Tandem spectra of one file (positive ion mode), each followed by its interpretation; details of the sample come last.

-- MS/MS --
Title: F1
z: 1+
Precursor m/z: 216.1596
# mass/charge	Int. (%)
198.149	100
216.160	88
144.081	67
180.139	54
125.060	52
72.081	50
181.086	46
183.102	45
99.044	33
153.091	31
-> Ion C11H22NO3+, likely [M+H]+ of C11H21NO3; structure open. Eluted at 127 s.
Peaks: 72.081 = C4H10N+ | 99.044 = C5H7O2+ | 153.091 = C9H13O2+ (loss of C2H9NO) | 180.139 = C11H18NO+ (loss of 2 H2O) | 198.149 = C11H20NO2+ (loss of H2O) | 216.160 = C11H22NO3+ precursor

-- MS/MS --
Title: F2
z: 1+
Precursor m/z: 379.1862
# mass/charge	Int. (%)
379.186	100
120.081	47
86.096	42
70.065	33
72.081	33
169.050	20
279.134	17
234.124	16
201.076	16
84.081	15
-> Tentative formulas, best first: C19H27N2O6+ (score 0.58, explains 90%). The first would be C19H26N2O6 as [M+H]+. Under C19H27N2O6+: fragment formulas: 279.134 C14H19N2O4+, 201.076 C9H13O5+, 169.050 C8H9O4+, 120.081 C8H10N+, 86.096 C5H12N+, 84.081 C5H10N+, 72.081 C4H10N+, 70.065 C4H8N+. Eluted at 140 s.

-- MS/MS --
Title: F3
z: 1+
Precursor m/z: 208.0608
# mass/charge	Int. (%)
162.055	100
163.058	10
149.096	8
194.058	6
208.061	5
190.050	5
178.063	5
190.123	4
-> Ion C10H10NO4+, likely [M+H]+ of C10H9NO4; structure open. Eluted at 131 s.
Peaks: 162.055 = C9H8NO2+ (loss of CH2O2) | 190.050 = C10H8NO3+ (loss of H2O) | 208.061 = C10H10NO4+ precursor

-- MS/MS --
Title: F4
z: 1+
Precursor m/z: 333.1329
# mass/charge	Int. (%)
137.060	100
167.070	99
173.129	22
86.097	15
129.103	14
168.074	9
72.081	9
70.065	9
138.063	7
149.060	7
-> The ion at 167.070 would be the monomer if this is a proton-bound dimer. Low-mass fragments fit 173.129 C8H17N2O2+, 137.060 C8H9O2+, 129.103 C6H13N2O+, 86.097 C5H12N+, 72.081 C4H10N+, 70.065 C4H8N+. Eluted at 129 s.

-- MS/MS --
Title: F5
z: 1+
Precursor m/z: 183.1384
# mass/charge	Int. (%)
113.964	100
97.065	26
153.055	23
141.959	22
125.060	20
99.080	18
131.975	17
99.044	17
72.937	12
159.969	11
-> Ion formula C11H19O2+; adduct and structure open. A better scan would help confirm this. Some main peaks are unassigned, so the spectrum may be mixed. Eluted at 134 s.

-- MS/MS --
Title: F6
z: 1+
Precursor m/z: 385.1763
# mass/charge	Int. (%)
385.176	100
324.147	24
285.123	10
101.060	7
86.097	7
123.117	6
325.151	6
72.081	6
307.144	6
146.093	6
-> Tentative formulas, best first: C21H25N2O5+ (score 0.69, explains 90%). The first would be C21H24N2O5 as [M+H]+. Under C21H25N2O5+: fragment formulas: 307.144 C19H19N2O2+, 285.123 C16H17N2O3+, 123.117 C9H15+, 101.060 C5H9O2+, 86.097 C5H12N+, 72.081 C4H10N+. Eluted at 135 s.

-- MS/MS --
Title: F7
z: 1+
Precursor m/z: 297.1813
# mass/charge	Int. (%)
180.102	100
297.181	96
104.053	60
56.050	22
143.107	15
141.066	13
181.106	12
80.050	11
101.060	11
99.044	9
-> Ion formula probably C15H25N2O4+. Eluted at 145 s.
Peaks: 56.050 = C3H6N+ | 80.050 = C5H6N+ | 99.044 = C5H7O2+ | 101.060 = C5H9O2+ | 141.066 = C6H9N2O2+ | 143.107 = C8H15O2+ | 180.102 = C10H14NO2+ | 297.181 = C15H25N2O4+ precursor

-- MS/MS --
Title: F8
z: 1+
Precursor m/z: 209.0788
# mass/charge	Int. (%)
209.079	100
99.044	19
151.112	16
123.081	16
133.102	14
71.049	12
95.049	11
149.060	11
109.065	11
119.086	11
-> Low-mass fragments fit 123.081 C8H11O+, 109.065 C7H9O+, 99.044 C5H7O2+, 95.049 C6H7O+, 71.049 C4H7O+. Eluted at 144 s.

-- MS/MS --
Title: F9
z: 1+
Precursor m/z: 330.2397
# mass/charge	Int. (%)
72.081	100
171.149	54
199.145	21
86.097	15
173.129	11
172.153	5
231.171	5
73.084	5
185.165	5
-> Ion C16H32N3O4+, likely [M+H]+ of C16H31N3O4; structure open. Eluted at 146 s.
Peaks: 72.081 = C4H10N+ | 86.097 = C5H12N+ | 171.149 = C9H19N2O+ | 173.129 = C8H17N2O2+ | 185.165 = C10H21N2O+ | 199.145 = C10H19N2O2+ | 231.171 = C11H23N2O3+ (loss of C5H9NO)
Structure candidates for C16H31N3O4 [M+H]+, most likely first: Val-Val-Leu, CC(C)CC(NC(=O)C(NC(=O)C(N)C(C)C)C(C)C)C(=O)O (29%) | Val-Val-Ile, CCC(C)C(NC(=O)C(NC(=O)C(N)C(C)C)C(C)C)C(=O)O (18%) | none of these (53%)

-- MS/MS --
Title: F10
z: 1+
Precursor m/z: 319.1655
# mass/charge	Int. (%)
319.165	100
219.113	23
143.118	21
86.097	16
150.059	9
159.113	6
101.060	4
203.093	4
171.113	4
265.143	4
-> Ion C17H23N2O4+, likely [M+H]+ of C17H22N2O4; structure open. A better scan would help confirm this. Eluted at 133 s.
Peaks: 86.097 = C5H12N+ | 101.060 = C5H9O2+ | 143.118 = C7H15N2O+ | 159.113 = C7H15N2O2+ | 171.113 = C8H15N2O2+ | 219.113 = C12H15N2O2+ | 265.143 = C15H21O4+ (loss of C2H2N2) | 319.165 = C17H23N2O4+ precursor

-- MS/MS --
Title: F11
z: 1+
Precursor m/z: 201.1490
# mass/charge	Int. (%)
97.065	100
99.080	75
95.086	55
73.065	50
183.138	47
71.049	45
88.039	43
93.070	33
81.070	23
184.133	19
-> Ion C11H21O3+, likely [M+H]+ of C11H20O3; structure open. Eluted at 134 s.
Peaks: 71.049 = C4H7O+ | 73.065 = C4H9O+ | 81.070 = C6H9+ | 93.070 = C7H9+ | 95.086 = C7H11+ | 97.065 = C6H9O+ | 99.080 = C6H11O+ | 183.138 = C11H19O2+ (loss of H2O)

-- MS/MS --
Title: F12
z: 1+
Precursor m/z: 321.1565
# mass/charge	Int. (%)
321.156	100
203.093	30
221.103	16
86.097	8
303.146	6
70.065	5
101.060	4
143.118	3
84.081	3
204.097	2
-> Precursor loses H2O to 303.146. Tentative formulas, best first: C15H21N4O4+ (score 0.73, explains 96%). The first would be C15H20N4O4 as [M+H]+. Under C15H21N4O4+: fragment formulas: 303.146 C15H19N4O3+, 221.103 C10H13N4O2+, 203.093 C10H11N4O+, 143.118 C7H15N2O+, 101.060 C5H9O2+, 86.097 C5H12N+, 84.081 C5H10N+, 70.065 C4H8N+. Eluted at 132 s.

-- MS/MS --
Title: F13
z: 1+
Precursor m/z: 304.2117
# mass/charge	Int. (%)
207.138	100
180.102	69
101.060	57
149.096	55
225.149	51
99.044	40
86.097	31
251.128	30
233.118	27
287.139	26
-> Ion formula probably C15H30NO5+. A better scan would help confirm this. Eluted at 146 s.
Peaks: 99.044 = C5H7O2+ | 101.060 = C5H9O2+ | 149.096 = C10H13O+ | 207.138 = C13H19O2+ (loss of C2H11NO3) | 225.149 = C13H21O3+ (loss of C2H9NO2)

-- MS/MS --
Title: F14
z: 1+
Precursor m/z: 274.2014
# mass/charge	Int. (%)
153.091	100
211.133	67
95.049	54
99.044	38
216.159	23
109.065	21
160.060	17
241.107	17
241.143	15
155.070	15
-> Ion formula probably C14H28NO4+. Eluted at 135 s.
Peaks: 95.049 = C6H7O+ | 99.044 = C5H7O2+ | 109.065 = C7H9O+ | 160.060 = C6H10NO4+ | 211.133 = C12H19O3+ (loss of C2H9NO) | 216.159 = C11H22NO3+ (loss of C3H6O)

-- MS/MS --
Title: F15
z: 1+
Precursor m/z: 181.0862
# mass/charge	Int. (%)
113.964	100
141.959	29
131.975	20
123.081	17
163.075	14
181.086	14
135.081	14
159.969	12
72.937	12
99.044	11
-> Ion formula probably C10H13O3+. Some main peaks are unassigned, so the spectrum may be mixed. Eluted at 130 s.

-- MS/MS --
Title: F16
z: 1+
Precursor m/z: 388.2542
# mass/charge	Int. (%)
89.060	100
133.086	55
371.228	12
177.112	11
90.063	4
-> [M+NH4]+ of C16H34O9; best candidate, uncertain: Octaethylene glycol, OCCOCCOCCOCCOCCOCCOCCOCCO. Eluted at 142 s.
Peaks: 89.060 = C4H9O2+ | 133.086 = C6H13O3+ | 177.112 = C8H17O4+ | 371.228 = C16H35O9+ (loss of NH3)
Structure candidates for C16H34O9 [M+NH4]+, most likely first: Octaethylene glycol, OCCOCCOCCOCCOCCOCCOCCOCCO (67%) | none of these (33%)

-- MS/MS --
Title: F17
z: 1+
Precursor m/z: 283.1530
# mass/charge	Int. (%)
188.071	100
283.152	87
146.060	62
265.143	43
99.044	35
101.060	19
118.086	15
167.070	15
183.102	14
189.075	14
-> Ion formula probably C13H24NaO5+. A better scan would help confirm this. Eluted at 138 s.

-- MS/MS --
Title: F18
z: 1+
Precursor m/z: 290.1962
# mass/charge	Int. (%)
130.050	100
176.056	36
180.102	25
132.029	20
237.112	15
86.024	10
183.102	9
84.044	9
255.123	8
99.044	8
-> Ion formula probably C14H28NO5+. A better scan would help confirm this. Eluted at 140 s.
Peaks: 84.044 = C4H6NO+ | 86.024 = C3H4NO2+ | 99.044 = C5H7O2+ | 130.050 = C5H8NO3+ | 132.029 = C4H6NO4+ | 176.056 = C6H10NO5+

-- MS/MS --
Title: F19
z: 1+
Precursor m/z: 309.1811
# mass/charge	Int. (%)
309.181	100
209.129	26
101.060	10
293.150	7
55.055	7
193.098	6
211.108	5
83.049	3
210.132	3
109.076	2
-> Ion formula probably C16H25N2O4+. Eluted at 138 s.
Peaks: 55.055 = C4H7+ | 83.049 = C5H7O+ | 101.060 = C5H9O2+ | 109.076 = C6H9N2+ | 193.098 = C10H13N2O2+ | 209.129 = C11H17N2O2+ | 211.108 = C10H15N2O3+ (loss of C6H10O) | 293.150 = C15H21N2O4+ (loss of CH4) | 309.181 = C16H25N2O4+ precursor

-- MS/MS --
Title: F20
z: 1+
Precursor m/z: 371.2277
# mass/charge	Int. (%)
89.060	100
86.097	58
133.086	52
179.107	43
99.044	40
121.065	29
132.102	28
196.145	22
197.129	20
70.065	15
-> Low-mass fragments fit 133.086 C6H13O3+, 132.102 C6H14NO2+, 121.065 C8H9O+, 99.044 C5H7O2+, 89.060 C4H9O2+, 86.097 C5H12N+, 70.065 C4H8N+. Eluted at 143 s.

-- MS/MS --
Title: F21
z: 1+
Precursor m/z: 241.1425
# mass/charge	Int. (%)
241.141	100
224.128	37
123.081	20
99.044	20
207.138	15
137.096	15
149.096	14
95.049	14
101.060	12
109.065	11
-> Low-mass fragments fit 149.096 C10H13O+, 137.096 C9H13O+, 123.081 C8H11O+, 109.065 C7H9O+, 101.060 C5H9O2+, 99.044 C5H7O2+, 95.049 C6H7O+. Eluted at 136 s.

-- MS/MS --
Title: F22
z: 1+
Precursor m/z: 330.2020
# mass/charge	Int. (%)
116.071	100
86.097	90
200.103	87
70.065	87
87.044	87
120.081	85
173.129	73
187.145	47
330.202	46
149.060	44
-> Ion formula probably C15H28N3O5+. Likely class: Carboxylic acids and derivatives. Eluted at 131 s.
Peaks: 70.065 = C4H8N+ | 86.097 = C5H12N+ | 87.044 = C4H7O2+ | 116.071 = C5H10NO2+ | 120.081 = C8H10N+ | 149.060 = C9H9O2+ | 173.129 = C8H17N2O2+ | 187.145 = C9H19N2O2+ | 200.103 = C8H14N3O3+ | 330.202 = C15H28N3O5+ precursor
Structure candidates for C15H27N3O5 [M+H]+, most likely first: Leu-Thr-Pro, CC(C)CC(N)C(=O)NC(C(=O)N1CCCC1C(=O)O)C(C)O (19%) | Ile-Thr-Pro, CCC(C)C(N)C(=O)NC(C(=O)N1CCCC1C(=O)O)C(C)O (9%) | Thr-Leu-Pro, CC(C)CC(NC(=O)C(N)C(C)O)C(=O)N1CCCC1C(=O)O (8%) | Thr-Ile-Pro, CCC(C)C(NC(=O)C(N)C(C)O)C(=O)N1CCCC1C(=O)O (6%) | none of these (58%)

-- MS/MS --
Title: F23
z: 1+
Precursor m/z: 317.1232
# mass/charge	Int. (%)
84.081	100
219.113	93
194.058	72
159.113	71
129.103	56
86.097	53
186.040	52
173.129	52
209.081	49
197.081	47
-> Low-mass fragments fit 159.113 C7H15N2O2+, 129.103 C6H13N2O+, 86.097 C5H12N+, 84.081 C5H10N+. Eluted at 133 s.

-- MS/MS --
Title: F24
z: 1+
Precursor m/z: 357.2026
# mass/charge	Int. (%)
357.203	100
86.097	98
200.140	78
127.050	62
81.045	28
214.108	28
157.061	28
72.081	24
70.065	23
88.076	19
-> Ion formula probably C17H29N2O6+. A better scan would help confirm this. Eluted at 146 s.
Peaks: 70.065 = C4H8N+ | 72.081 = C4H10N+ | 81.045 = C4H5N2+ | 86.097 = C5H12N+ | 88.076 = C4H10NO+ | 127.050 = C5H7N2O2+ | 157.061 = C6H9N2O3+ | 214.108 = C10H16NO4+ | 357.203 = C17H29N2O6+ precursor

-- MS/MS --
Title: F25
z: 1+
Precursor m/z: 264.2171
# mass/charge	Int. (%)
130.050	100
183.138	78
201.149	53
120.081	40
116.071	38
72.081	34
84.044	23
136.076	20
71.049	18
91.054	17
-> Ion formula probably C13H30NO4+. Eluted at 135 s.
Peaks: 71.049 = C4H7O+ | 91.054 = C7H7+ | 183.138 = C11H19O2+ (loss of C2H11NO2) | 201.149 = C11H21O3+ (loss of C2H9NO)

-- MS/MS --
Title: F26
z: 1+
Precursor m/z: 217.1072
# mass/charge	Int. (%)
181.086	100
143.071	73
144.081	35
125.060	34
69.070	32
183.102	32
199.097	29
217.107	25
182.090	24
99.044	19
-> Ion C10H17O5+, likely [M+H]+ of C10H16O5; structure open. Eluted at 129 s.
Peaks: 69.070 = C5H9+ | 99.044 = C5H7O2+ | 125.060 = C7H9O2+ (loss of C3H8O3) | 143.071 = C7H11O3+ (loss of C3H6O2) | 181.086 = C10H13O3+ (loss of 2 H2O) | 199.097 = C10H15O4+ (loss of H2O) | 217.107 = C10H17O5+ precursor

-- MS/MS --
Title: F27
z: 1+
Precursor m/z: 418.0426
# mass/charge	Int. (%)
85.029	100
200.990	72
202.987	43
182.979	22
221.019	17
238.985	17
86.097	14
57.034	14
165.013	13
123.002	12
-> Low-mass fragments fit 86.097 C5H12N+, 85.029 C4H5O2+, 57.034 C3H5O+. Eluted at 143 s.

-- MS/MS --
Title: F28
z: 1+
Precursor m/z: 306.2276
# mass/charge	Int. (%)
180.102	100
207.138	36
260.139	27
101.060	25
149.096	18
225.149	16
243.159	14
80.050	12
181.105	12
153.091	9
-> Ion formula probably C15H32NO5+. A better scan would help confirm this. Eluted at 142 s.

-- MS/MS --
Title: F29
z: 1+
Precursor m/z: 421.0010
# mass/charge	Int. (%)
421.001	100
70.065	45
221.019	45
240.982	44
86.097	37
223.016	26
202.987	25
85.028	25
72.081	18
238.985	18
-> Low-mass fragments fit 86.097 C5H12N+, 85.028 C4H5O2+, 72.081 C4H10N+, 70.065 C4H8N+. Eluted at 144 s.

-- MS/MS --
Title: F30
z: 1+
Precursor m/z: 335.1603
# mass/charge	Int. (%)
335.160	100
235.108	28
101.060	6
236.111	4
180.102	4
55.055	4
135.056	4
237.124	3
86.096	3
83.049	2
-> Ion formula probably C17H23N2O5+. This ion alone may not settle the call. Eluted at 141 s.
Peaks: 55.055 = C4H7+ | 83.049 = C5H7O+ | 86.096 = C5H12N+ | 101.060 = C5H9O2+ | 135.056 = C7H7N2O+ | 180.102 = C10H14NO2+ | 235.108 = C12H15N2O3+ | 237.124 = C12H17N2O3+ (loss of C5H6O2) | 335.160 = C17H23N2O5+ precursor

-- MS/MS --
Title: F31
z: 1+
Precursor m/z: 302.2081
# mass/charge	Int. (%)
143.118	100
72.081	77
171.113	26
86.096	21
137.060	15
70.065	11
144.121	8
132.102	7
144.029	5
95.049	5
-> Ion C14H28N3O4+, likely [M+H]+ of C14H27N3O4; structure open. Eluted at 129 s.
Peaks: 70.065 = C4H8N+ | 72.081 = C4H10N+ | 86.096 = C5H12N+ | 95.049 = C6H7O+ | 132.102 = C6H14NO2+ | 137.060 = C8H9O2+ | 143.118 = C7H15N2O+ | 144.029 = C5H6NO4+ | 171.113 = C8H15N2O2+
Structure candidates for C14H27N3O4 [M+H]+, most likely first: Ala-Val-Leu, CC(C)CC(NC(=O)C(NC(=O)C(C)N)C(C)C)C(=O)O (19%) | Ala-Val-Ile, CCC(C)C(NC(=O)C(NC(=O)C(C)N)C(C)C)C(=O)O (9%) | none of these (72%)

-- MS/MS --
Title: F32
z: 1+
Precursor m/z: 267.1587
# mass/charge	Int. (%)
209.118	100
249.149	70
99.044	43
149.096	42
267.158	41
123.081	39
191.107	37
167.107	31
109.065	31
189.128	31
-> Precursor loses H2O to 249.149. Low-mass fragments fit 149.096 C10H13O+, 123.081 C8H11O+, 109.065 C7H9O+, 99.044 C5H7O2+. Eluted at 139 s.

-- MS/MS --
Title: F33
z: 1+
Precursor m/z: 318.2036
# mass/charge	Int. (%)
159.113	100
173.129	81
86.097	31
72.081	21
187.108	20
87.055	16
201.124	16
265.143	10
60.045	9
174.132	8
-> Tentatively Ser-Val-Leu, CC(C)CC(NC(=O)C(NC(=O)C(N)CO)C(C)C)C(=O)O or a related isomer (C14H27N3O5, [M+H]+). Eluted at 128 s.
Peaks: 60.045 = C2H6NO+ | 72.081 = C4H10N+ | 86.097 = C5H12N+ | 87.055 = C3H7N2O+ | 159.113 = C7H15N2O2+ | 173.129 = C8H17N2O2+ | 187.108 = C8H15N2O3+ | 201.124 = C9H17N2O3+
Structure candidates for C14H27N3O5 [M+H]+, most likely first: Ser-Val-Ile, CCC(C)C(NC(=O)C(NC(=O)C(N)CO)C(C)C)C(=O)O (20%) | Ser-Val-Leu, CC(C)CC(NC(=O)C(NC(=O)C(N)CO)C(C)C)C(=O)O (15%) | Ser-Leu-Val, CC(C)CC(NC(=O)C(N)CO)C(=O)NC(C(=O)O)C(C)C (7%) | none of these (58%)

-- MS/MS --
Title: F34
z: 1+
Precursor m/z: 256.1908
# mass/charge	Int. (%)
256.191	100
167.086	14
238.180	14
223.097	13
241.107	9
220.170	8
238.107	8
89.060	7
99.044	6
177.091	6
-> Ion formula probably C14H26NO3+. Eluted at 130 s.
Peaks: 99.044 = C5H7O2+ | 220.170 = C14H22NO+ (loss of 2 H2O) | 238.180 = C14H24NO2+ (loss of H2O) | 256.191 = C14H26NO3+ precursor

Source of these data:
Organism: Homo sapiens
Acquired on: Q Exactive
Study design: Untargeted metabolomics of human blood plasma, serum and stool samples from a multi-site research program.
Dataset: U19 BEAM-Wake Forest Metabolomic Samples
Keywords: Serum, Plasma, Fecal
